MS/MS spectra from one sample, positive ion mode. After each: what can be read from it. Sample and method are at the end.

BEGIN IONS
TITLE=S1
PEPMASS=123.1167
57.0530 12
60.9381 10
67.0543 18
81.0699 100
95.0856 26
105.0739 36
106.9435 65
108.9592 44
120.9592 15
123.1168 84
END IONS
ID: Ion formula C9H15+; adduct and structure open. Retention 19.1 min.

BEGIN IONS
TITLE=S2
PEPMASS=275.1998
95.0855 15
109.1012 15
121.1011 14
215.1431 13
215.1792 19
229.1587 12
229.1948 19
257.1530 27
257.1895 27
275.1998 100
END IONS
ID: Ion formula C18H27O2+; adduct and structure open. Retention 18.8 min.
Peak assignments: 275.1998: precursor; 257.1895: C18H25O+ (loss of H2O); 229.1948: C17H25+ (loss of CH2O2); 229.1587: C16H21O+ (loss of C2H6O); 215.1792: C16H23+ (loss of C2H4O2); 215.1431: C15H19O+ (loss of C3H8O); 121.1011: C9H13+; 109.1012: C8H13+; 95.0855: C7H11+

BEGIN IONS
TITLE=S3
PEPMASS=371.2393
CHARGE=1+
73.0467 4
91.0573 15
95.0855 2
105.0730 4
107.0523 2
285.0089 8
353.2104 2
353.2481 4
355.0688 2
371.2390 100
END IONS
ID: Ion formula C18H36NaO6+; adduct and structure open. Another ion of the same compound would help confirm this. Retention 19.4 min.

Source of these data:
Mass spectrometer: Q Exactive HF
Run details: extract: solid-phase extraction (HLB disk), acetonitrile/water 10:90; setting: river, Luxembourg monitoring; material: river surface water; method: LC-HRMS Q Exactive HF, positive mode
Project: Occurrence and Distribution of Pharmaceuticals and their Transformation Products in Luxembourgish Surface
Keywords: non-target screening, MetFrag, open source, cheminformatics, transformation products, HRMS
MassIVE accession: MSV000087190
